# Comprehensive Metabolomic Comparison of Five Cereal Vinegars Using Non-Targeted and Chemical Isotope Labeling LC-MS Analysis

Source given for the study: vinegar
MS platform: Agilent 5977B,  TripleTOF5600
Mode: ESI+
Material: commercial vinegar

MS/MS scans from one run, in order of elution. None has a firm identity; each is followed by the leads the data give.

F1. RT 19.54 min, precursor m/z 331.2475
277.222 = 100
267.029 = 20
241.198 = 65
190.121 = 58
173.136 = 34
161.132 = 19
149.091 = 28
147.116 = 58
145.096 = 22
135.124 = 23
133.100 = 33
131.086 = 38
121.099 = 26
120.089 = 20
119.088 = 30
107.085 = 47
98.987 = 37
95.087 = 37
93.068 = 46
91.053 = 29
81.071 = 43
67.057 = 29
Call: Likely formula C18H34O5 ([M+H]+, ion C18H35O5+). Much of the strong signal is not assigned to this ion.

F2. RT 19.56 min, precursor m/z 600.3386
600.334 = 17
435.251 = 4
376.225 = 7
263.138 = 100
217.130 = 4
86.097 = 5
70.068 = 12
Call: Likely formula C31H45N5O7 ([M+H]+, ion C31H46N5O7+).
Peak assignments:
- 600.334 = precursor
- 376.225 = C20H30N3O4+
- 86.097 = C5H12N+

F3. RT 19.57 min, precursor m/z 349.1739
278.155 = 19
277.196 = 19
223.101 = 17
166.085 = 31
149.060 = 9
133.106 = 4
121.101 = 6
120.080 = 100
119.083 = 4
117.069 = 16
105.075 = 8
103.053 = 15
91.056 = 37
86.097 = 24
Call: Best ion formula, uncertain: C18H25N2O5+.

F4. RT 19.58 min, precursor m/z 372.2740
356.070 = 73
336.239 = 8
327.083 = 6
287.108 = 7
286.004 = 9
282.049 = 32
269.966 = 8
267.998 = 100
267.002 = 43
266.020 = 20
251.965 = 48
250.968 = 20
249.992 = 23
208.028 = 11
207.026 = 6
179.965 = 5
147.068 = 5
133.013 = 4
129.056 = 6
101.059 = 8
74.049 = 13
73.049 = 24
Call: Best ion formula, uncertain: C20H38NO5+. Another ion of the same compound would help confirm this. Much of the strong signal is not assigned to this ion.

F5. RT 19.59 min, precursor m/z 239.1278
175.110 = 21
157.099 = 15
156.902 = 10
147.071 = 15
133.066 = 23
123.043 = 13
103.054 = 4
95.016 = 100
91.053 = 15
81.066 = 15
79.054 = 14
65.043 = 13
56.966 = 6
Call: Best ion formula, uncertain: C13H19O4+. The call may need more than this one scan. Much of the strong signal is not assigned to this ion.

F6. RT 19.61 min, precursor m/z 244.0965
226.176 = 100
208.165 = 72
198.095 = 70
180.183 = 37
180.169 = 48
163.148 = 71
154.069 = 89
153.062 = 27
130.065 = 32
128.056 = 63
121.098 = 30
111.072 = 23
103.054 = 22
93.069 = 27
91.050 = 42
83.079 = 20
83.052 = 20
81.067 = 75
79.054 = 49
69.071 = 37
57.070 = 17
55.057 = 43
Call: Best ion formula, uncertain: C14H14NO3+. The call may need more than this one scan. Much of the strong signal is not assigned to this ion.

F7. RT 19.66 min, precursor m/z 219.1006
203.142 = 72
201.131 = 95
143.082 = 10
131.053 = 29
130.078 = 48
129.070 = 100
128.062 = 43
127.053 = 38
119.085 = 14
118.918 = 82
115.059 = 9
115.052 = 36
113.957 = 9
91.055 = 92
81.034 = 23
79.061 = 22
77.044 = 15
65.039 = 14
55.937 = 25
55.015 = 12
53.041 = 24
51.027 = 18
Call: Best ion formula, uncertain: C13H15O3+.

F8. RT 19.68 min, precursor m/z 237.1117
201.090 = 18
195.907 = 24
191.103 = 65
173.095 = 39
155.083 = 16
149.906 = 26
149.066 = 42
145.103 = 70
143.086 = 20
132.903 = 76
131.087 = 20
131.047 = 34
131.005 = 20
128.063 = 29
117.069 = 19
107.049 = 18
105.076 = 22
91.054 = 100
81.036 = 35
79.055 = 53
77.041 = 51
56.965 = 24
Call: Likely formula C13H16O4 ([M+H]+, ion C13H17O4+). Much of the strong signal is not assigned to this ion.
